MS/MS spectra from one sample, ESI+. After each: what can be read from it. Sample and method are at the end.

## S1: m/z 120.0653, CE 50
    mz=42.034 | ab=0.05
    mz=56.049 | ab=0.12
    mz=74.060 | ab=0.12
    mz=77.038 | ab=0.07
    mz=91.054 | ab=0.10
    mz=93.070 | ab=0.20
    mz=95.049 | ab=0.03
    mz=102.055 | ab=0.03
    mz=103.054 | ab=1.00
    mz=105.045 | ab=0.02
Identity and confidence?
Composition C4H10NO3+; not identified further. The spectrum may be mixed. RT = 2.1 min

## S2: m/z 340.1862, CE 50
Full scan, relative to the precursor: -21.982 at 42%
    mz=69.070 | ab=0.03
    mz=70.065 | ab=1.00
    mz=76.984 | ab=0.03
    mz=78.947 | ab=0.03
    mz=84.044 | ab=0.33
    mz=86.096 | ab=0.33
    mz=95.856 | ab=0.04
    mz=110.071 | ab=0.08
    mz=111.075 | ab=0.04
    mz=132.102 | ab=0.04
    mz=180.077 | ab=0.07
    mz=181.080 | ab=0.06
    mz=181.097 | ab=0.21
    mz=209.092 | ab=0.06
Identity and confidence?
Tentatively CCC(C)C(NC(=O)C1CCC(=O)N1)C(=O)N1CCCC1C(=O)O or a related isomer (C16H25N3O5, [M+H]+). Estimated probability 0.50. RT = 2.1 min.
Peak formulas, by exact mass: 70.065 C4H8N+ | 84.044 C4H6NO+ | 86.096 C5H12N+ | 110.071 C5H8N3+ | 180.077 C8H10N3O2+ | 181.097 C9H13N2O2+ | 209.092 C10H13N2O3+
Ranked candidates for C16H25N3O5 [M+H]+: CCC(C)C(NC(=O)C1CCC(=O)N1)C(=O)N1CCCC1C(=O)O, p=0.06 | CC(C)CC(NC(=O)C1CCCN1C(=O)C1CCC(=O)N1)C(=O)O (in silico), p=0.03 | CCC(C)C(NC(=O)C1CCCN1C(=O)C1CCC(=O)N1)C(=O)O (in silico), p=0.03 | something else, p=0.88

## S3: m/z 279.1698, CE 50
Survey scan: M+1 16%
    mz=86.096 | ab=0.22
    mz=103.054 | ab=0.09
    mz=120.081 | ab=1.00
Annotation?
Tentatively H-Phe-Leu-OH, CC(C)CC(NC(=O)C(N)Cc1ccccc1)C(=O)O or a related isomer (C15H22N2O3, [M+H]+). Class: Carboxylic acids and derivatives. Estimated probability 0.55. RT = 2.1 min.
Peak formulas, by exact mass: 86.096 C5H12N+ | 103.054 C8H7+ | 120.081 C8H10N+

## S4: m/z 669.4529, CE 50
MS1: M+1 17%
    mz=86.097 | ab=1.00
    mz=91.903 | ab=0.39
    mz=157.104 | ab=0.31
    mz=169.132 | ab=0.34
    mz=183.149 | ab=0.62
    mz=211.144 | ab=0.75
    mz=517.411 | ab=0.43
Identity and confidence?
Best ion formula, uncertain: C33H61N6O8+. This scan alone may not settle the call. Estimated probability 0.71. RT = 2.1 min.
Peak formulas, by exact mass: 86.097 C5H12N+ | 183.149 C10H19N2O+ | 211.144 C11H19N2O2+ | 517.411 C30H53N4O3+

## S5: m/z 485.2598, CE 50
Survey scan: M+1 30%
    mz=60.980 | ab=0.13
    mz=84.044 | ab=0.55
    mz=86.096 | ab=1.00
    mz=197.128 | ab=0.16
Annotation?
Best ion formula, uncertain: C22H37N4O8+. Estimated probability 0.72. RT = 2.1 min.
Peak formulas, by exact mass: 84.044 C4H6NO+ | 86.096 C5H12N+ | 197.128 C10H17N2O2+

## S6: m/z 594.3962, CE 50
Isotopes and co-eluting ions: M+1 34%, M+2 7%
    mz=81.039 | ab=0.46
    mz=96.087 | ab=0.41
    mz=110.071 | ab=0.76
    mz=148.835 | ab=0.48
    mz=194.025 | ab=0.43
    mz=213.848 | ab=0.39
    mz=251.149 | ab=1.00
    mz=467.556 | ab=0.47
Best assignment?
Best ion formula, uncertain: C29H52N7O6+. This scan alone may not settle the call. Some main peaks are unassigned, so the spectrum may be mixed. RT = 2.1 min

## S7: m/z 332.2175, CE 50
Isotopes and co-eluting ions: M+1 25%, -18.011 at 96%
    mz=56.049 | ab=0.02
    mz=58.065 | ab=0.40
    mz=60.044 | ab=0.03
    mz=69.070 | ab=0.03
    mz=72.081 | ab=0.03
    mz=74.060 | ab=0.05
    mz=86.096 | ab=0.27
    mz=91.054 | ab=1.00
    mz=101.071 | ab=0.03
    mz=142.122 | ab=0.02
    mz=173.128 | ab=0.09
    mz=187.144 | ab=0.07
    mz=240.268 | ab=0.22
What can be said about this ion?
C15H30N3O5+; most likely C15H29N3O5 as [M+H]+. No structure assigned. This scan alone may not settle the call. Estimated probability 0.92. RT = 2.1 min.
Peak formulas, by exact mass: 58.065 C3H8N+ | 74.060 C3H8NO+ | 86.096 C5H12N+ | 91.054 C7H7+ | 173.128 C8H17N2O2+ | 187.144 C9H19N2O2+
Ranked candidates for C15H29N3O5 [M+H]+: Ile-Thr-Val, CCC(C)C(N)C(=O)NC(C(=O)NC(C(=O)O)C(C)C)C(C)O, p=0.45 | Leu-Thr-Val, CC(C)CC(N)C(=O)NC(C(=O)NC(C(=O)O)C(C)C)C(C)O, p=0.07 | something else, p=0.48

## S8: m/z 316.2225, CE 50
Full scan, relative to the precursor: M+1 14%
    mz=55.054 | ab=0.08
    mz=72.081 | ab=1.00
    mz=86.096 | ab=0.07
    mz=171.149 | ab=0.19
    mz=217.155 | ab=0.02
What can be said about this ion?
[M+H]+ of C15H29N3O4; probably CC(C)C(N)C(=O)NC(C(=O)NC(C(=O)O)C(C)C)C(C)C or a near isomer. Class: Polypeptides. Estimated probability 0.77. RT = 2.1 min.
Peak formulas, by exact mass: 55.054 C4H7+ | 72.081 C4H10N+ | 86.096 C5H12N+ | 171.149 C9H19N2O+
Ranked candidates for C15H29N3O4 [M+H]+: CC(C)C(N)C(=O)NC(C(=O)NC(C(=O)O)C(C)C)C(C)C, p=0.77 | something else, p=0.23

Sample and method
Organism or sample type: Escherichia coli
Instrument: Thermo Orbitrap Exploris 240
Sample metadata: treatment: untreated growth control; time: 4 h; strain: clinical isolate; material: culture supernatant
Study: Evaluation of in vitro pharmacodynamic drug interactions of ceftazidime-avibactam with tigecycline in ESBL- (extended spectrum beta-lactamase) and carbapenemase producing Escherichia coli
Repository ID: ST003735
